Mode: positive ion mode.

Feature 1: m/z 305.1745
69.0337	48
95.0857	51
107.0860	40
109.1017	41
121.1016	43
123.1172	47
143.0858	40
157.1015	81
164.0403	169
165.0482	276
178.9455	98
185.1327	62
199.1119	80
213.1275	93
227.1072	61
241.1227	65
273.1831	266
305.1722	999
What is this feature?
The ion is C18H25O4+. This scan alone may not settle the call. Retention 1167 s.
Peak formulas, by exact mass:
  m/z 69.0337 C4H5O+
  m/z 95.0857 C7H11+
  m/z 107.0860 C8H11+
  m/z 109.1017 C8H13+
  m/z 121.1016 C9H13+
  m/z 123.1172 C9H15+
  m/z 143.0858 C11H11+
  m/z 157.1015 C12H13+
  m/z 185.1327 C14H17+
  m/z 199.1119 C14H15O+
  m/z 213.1275 C15H17O+
  m/z 227.1072 C15H15O2+
  m/z 241.1227 C16H17O2+
  m/z 305.1722 precursor
Possible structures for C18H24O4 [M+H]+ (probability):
  Miliusol, CC(C)=CCCC(C)=CC1OC(=O)CC12CC(O)C=CC2=O: 0.28
  C=C1CCC(C2CC(=O)OC2=O)C(=O)CCC2C1CC2(C)C: 0.03
  other: 0.69

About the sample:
Acquired on: Q Exactive HF
Preparation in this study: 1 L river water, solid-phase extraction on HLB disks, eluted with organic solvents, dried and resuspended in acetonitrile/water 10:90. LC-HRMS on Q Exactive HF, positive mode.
Setting: river, Luxembourg monitoring
Method: LC-HRMS Q Exactive HF, positive mode
Material: river surface water
Extract: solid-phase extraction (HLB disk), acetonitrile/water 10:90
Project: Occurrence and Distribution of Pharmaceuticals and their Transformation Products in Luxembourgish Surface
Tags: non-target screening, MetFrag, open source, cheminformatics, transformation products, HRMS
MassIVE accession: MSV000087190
